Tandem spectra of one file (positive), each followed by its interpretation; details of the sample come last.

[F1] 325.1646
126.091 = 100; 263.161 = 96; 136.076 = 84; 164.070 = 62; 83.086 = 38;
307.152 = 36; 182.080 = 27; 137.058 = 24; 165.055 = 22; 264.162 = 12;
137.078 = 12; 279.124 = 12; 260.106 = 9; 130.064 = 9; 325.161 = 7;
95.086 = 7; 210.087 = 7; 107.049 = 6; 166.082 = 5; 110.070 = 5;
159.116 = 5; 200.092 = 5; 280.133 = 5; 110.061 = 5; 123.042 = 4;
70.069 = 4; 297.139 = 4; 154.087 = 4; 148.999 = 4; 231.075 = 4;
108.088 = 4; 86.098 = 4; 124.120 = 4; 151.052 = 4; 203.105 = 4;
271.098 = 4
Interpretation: Tentative formulas, best first: C18H21N4O2+ (75% of fragment height). By mass alone: 136.076 C8H10NO+, 130.064 C9H8N+, 110.070 C5H8N3+, 83.086 C6H11+. It comes off at 191 s.

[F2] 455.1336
123.044 = 100 <C7H7O2+>; 193.049 = 71 <C10H9O4+>; 179.032 = 23; 149.059 = 21 <C9H9O2+>; 131.048 = 20 <C9H7O+>;
165.054 = 19 <C9H9O3+>; 147.043 = 15 <C9H7O2+>; 151.039 = 13 <C8H7O3+>; 124.047 = 10; 175.039 = 9 <C10H7O3+>;
194.053 = 7; 273.075 = 5 <C15H13O5+>; 189.052 = 5; 86.098 = 4; 180.036 = 4;
103.055 = 4; 120.082 = 4; 132.055 = 4; 211.111 = 3; 183.112 = 3;
161.058 = 3; 84.079 = 3; 127.038 = 3; 136.074 = 3; 146.082 = 3;
313.069 = 3; 315.083 = 3; 155.031 = 3; 163.038 = 3; 311.093 = 3;
316.088 = 3; 197.044 = 2; 129.104 = 2; 228.136 = 2; 229.154 = 2;
195.055 = 2
Interpretation: Ion formula probably C24H23O9+. It comes off at 196 s.

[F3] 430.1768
430.177 = 100 <C20H29N3NaO4S+ (precursor)>; 259.177 = 32 <C14H24N2NaO+>; 242.130 = 20 <C9H21N3NaOS+>; 126.092 = 15; 215.114 = 14 <C11H16N2NaO+>;
180.096 = 13; 308.174 = 12; 243.122 = 11 <C13H18NNaO2+•>; 350.184 = 11 <C19H25N3NaO2+ (CH4O2S lost)>; 368.193 = 9 <C19H27N3NaO3+ (CH2OS lost)>;
427.237 = 9; 166.087 = 8; 303.134 = 8; 413.150 = 7 <C20H26N2NaO4S+ (NH3 lost)>; 195.109 = 7;
300.190 = 7; 168.102 = 7 <C9H14NO2+>; 105.070 = 6 <C8H9+>; 202.087 = 6 <C7H17NNaO2S+>; 351.180 = 6 <C20H26NNaO3+•>;
156.010 = 6 <C6H6NO2S+>; 285.123 = 6; 302.149 = 6; 199.088 = 6; 166.060 = 6;
271.143 = 6; 158.087 = 5
Interpretation: Ion C20H29N3NaO4S+, likely [M+Na]+ of C20H29N3O4S; structure open. Class: Benzene and substituted derivatives. This ion alone may not settle the call. It comes off at 228 s.

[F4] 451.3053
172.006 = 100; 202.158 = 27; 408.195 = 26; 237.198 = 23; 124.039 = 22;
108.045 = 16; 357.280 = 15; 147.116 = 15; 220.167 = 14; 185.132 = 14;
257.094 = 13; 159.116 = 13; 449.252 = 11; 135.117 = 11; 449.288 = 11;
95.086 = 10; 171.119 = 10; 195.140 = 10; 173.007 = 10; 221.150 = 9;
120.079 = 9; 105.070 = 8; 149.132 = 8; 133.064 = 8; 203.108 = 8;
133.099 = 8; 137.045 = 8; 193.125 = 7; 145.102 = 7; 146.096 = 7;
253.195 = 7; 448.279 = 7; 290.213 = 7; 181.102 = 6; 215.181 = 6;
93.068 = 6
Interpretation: By mass alone: 159.116 C12H15+, 149.132 C11H17+, 147.116 C11H15+, 146.096 C10H12N+, 135.117 C10H15+, 124.039 C6H6NO2+, 108.045 C6H6NO+, 105.070 C8H9+, 95.086 C7H11+. It comes off at 295 s.

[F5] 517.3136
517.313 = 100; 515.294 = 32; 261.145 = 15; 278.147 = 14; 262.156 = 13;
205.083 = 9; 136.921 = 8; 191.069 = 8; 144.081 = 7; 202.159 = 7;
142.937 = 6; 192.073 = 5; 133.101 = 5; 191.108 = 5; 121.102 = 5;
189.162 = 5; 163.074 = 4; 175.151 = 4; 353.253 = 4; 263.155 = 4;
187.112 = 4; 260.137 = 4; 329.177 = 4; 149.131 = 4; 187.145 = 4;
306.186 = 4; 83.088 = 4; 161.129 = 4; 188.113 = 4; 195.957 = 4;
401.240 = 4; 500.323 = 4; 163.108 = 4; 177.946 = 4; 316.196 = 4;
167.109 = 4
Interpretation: Ion formula probably C28H46NaO7+. It comes off at 298 s.

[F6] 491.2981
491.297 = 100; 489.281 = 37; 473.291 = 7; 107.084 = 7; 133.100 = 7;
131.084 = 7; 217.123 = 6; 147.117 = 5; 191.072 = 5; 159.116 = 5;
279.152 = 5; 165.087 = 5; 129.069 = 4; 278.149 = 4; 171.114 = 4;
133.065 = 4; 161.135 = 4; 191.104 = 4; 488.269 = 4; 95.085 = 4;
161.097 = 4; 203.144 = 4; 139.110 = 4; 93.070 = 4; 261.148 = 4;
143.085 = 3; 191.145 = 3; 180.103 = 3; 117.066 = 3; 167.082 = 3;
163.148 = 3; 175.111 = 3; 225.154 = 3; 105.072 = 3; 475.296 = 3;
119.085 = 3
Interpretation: Ion formula probably C26H44NaO7+. A better scan would help confirm this. It comes off at 312 s.

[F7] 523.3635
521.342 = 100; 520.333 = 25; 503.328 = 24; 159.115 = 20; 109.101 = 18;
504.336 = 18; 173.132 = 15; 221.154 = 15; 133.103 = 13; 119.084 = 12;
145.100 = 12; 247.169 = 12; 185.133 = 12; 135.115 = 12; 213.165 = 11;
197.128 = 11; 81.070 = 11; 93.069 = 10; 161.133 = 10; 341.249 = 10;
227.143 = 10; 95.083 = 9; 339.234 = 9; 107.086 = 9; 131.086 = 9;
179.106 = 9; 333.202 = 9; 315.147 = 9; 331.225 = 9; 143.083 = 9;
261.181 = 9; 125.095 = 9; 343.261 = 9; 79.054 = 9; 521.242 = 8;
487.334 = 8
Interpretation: Ion formula probably C30H51O7+. It comes off at 322 s.

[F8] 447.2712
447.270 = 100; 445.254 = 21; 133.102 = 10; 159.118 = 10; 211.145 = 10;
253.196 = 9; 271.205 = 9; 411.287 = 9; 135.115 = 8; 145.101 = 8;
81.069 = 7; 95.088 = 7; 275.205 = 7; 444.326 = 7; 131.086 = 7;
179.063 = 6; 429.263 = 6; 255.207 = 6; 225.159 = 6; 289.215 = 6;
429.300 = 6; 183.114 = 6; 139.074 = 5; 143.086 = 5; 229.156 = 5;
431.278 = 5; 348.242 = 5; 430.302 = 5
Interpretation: Ion formula probably C24H40NaO6+. It comes off at 329 s.

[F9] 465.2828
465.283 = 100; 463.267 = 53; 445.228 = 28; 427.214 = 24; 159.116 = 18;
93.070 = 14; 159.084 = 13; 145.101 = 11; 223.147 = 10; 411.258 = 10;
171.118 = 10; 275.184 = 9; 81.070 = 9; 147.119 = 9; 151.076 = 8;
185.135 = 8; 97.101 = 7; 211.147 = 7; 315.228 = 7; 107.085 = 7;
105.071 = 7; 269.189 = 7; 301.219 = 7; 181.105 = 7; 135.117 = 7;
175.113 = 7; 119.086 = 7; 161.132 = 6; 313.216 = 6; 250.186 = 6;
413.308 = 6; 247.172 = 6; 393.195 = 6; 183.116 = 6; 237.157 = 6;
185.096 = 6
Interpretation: By mass alone: 161.132 C12H17+, 159.116 C12H15+, 145.101 C11H13+, 119.086 C9H11+, 107.085 C8H11+, 97.101 C7H13+, 93.070 C7H9+, 81.070 C6H9+. It comes off at 339 s.

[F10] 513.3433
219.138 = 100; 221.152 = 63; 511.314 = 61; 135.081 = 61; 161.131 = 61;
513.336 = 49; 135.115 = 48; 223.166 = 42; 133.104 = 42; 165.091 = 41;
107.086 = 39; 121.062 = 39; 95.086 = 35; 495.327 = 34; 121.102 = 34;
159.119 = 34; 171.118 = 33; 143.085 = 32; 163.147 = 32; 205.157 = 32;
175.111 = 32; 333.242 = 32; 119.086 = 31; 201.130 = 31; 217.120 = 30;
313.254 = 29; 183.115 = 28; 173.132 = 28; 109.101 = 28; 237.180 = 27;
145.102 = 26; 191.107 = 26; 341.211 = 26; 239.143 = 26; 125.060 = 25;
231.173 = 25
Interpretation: By mass alone: 173.132 C13H17+, 165.091 C10H13O2+, 163.147 C12H19+, 143.085 C11H11+, 121.102 C9H13+, 109.101 C8H13+. It comes off at 344 s.

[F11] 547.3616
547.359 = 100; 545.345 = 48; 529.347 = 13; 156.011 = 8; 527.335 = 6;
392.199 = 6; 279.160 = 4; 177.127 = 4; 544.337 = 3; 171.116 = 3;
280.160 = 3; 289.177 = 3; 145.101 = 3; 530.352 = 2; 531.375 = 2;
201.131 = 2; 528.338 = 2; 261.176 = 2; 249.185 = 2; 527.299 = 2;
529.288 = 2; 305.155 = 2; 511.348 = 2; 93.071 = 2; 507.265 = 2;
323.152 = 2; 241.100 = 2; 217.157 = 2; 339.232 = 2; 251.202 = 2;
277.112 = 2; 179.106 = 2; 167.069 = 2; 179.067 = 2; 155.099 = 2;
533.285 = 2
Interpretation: By mass alone: 171.116 C13H15+, 145.101 C11H13+. It comes off at 357 s.

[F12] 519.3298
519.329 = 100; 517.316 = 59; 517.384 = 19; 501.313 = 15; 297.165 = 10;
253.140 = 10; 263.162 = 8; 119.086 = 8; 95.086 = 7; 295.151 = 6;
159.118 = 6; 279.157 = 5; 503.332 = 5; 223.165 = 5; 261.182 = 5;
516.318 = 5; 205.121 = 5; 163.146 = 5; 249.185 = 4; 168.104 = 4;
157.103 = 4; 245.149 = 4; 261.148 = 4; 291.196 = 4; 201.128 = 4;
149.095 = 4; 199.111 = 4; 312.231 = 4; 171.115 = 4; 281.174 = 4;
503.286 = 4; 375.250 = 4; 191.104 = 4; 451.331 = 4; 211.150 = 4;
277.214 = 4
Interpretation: By mass alone: 119.086 C9H11+. It comes off at 365 s.

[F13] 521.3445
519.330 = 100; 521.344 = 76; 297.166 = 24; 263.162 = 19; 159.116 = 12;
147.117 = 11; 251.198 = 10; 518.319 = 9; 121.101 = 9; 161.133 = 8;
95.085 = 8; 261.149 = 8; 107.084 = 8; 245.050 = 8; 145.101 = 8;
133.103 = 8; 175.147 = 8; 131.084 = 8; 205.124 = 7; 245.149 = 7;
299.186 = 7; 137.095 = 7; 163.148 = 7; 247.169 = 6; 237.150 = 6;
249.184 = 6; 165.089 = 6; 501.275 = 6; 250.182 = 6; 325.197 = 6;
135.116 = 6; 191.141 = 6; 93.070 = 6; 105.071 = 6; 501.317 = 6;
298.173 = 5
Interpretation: By mass alone: 163.148 C12H19+, 159.116 C12H15+, 147.117 C11H15+, 145.101 C11H13+, 135.116 C10H15+, 121.101 C9H13+, 95.085 C7H11+, 93.070 C7H9+. It comes off at 372 s.

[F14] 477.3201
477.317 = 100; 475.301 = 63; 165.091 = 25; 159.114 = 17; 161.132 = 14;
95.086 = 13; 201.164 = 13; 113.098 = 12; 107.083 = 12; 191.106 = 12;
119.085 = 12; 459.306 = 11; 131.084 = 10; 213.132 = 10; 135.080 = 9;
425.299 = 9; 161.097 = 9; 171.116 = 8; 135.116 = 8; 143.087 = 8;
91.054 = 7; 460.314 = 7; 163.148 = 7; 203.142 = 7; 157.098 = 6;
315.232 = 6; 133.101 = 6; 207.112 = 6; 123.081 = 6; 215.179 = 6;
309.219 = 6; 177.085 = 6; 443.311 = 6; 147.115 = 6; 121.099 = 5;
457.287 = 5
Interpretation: Ion formula probably C28H45O6+. It comes off at 373 s.

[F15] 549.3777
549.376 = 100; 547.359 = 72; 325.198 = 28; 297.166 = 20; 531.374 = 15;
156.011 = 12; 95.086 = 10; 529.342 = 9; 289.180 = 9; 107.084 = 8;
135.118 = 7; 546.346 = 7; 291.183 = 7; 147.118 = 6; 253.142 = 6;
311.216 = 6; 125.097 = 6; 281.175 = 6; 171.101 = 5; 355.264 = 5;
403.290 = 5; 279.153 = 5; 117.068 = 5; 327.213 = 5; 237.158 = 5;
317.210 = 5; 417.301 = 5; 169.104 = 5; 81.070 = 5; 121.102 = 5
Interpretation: Ion formula probably C32H53O7+. It comes off at 393 s.

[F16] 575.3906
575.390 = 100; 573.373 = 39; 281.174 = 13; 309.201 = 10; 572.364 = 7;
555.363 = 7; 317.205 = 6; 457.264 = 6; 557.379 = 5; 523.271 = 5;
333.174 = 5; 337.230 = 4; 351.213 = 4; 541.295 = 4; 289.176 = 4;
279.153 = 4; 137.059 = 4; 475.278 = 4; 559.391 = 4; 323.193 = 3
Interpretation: Tentative formulas, best first: C29H55N2O9+ (82% of fragment height). Losses from the precursor: H2O to 557.379. It comes off at 393 s.

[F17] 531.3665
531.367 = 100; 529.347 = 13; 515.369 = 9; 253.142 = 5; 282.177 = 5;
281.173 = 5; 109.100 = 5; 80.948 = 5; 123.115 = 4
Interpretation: Ion formula probably C30H52NaO6+. A better scan would help confirm this. It comes off at 459 s.

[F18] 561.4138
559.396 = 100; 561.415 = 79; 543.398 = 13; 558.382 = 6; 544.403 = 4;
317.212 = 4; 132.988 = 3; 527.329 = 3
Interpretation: Ion formula probably C34H57O6+. A better scan would help confirm this. It comes off at 460 s.

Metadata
Species: Homo sapiens
Mass spectrometer: maXis
Study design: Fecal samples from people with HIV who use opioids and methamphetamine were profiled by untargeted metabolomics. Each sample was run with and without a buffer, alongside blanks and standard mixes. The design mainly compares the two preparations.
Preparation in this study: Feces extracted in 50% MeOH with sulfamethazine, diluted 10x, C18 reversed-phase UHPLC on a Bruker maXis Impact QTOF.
Material: feces
Treatment: no buffer
Clinical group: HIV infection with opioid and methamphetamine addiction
Extract: 50% methanol
Method: C18 RP-UHPLC, Bruker maXis Impact
Title: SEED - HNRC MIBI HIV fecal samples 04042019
